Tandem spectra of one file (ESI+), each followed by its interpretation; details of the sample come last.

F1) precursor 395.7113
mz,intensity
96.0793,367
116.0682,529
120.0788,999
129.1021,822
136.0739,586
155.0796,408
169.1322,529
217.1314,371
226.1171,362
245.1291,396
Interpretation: Small ions: 116.0682 C5H10NO2+. RT = 348 s

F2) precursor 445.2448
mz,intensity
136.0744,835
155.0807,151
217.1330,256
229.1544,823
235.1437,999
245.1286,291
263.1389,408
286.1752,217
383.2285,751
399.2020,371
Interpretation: Tentative formulas, best first: C28H33N2O3+ (93% of fragment height). Precursor loses C2H6O to 399.2020. RT = 362 s

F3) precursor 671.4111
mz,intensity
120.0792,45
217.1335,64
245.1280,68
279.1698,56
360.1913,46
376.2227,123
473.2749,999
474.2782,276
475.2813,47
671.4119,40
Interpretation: [M+H]+ of C35H54N6O7; a weak lead is CC(C)CC(NC(=O)C(Cc1ccccc1)NC(=O)C1CCCN1C(=O)C1CCCN1C(=O)C(NC(=O)C(N)C(C)C)C(C)C)C(=O)O or something close to it. Likely class: Polypeptides. RT = 365 s.
Peak formulas, by exact mass: m/z 671.4119 C35H55N6O7+ precursor | m/z 473.2749 C25H37N4O5+ | m/z 217.1335 C13H17N2O+ | m/z 120.0792 C8H10N+
Chance of each structure for C35H54N6O7 [M+H]+: CC(C)CC(NC(=O)C(Cc1ccccc1)NC(=O)C1CCCN1C(=O)C1CCCN1C(=O)C(NC(=O)C(N)C(C)C)C(C)C)C(=O)O: 0.58 | CCC(C)C(NC(=O)C(Cc1ccccc1)NC(=O)C1CCCN1C(=O)C1CCCN1C(=O)C(NC(=O)C(N)C(C)C)C(C)C)C(=O)O (in silico): 0.05 | other: 0.37

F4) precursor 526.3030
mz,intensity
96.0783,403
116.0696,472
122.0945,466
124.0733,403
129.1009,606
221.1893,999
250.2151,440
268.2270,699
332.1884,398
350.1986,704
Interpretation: Small ions: 116.0696 C5H10NO2+. RT = 368 s

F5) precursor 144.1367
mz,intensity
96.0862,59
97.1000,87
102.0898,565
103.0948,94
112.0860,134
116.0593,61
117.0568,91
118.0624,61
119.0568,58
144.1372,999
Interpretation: Ion formula probably C8H18NO+. RT = 385 s.
Peak formulas, by exact mass: m/z 144.1372 C8H18NO+ precursor | m/z 102.0898 C5H12NO+ (loss of C3H6) | m/z 97.1000 C7H13+ (loss of CH5NO)

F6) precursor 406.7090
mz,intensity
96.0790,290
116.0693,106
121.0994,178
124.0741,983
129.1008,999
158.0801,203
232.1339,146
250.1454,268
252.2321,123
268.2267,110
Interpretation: Small ions: 116.0693 C5H10NO2+. RT = 390 s

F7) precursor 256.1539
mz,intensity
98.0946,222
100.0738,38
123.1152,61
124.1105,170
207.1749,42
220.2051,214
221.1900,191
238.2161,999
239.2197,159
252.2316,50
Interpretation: Ion formula probably C13H22NO4+. This scan alone may not settle the call. Some main peaks are unassigned, so the spectrum may be mixed. RT = 392 s

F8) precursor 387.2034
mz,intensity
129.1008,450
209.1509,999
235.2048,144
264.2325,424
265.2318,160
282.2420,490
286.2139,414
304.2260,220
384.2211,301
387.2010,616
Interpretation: Ion formula probably C23H28N2NaO2+. This ion alone may not settle the call. RT = 397 s

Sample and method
Organism or sample type: Xenorhabdus
Mass spectrometer: impact
Study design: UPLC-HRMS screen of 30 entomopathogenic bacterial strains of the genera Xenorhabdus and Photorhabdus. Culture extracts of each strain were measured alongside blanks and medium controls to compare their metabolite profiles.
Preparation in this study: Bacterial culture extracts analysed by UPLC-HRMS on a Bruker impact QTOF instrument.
Study: Xenorhabdus Photorhabdus GoetheUni
Keywords: Xenorhabdus, Photorhabus
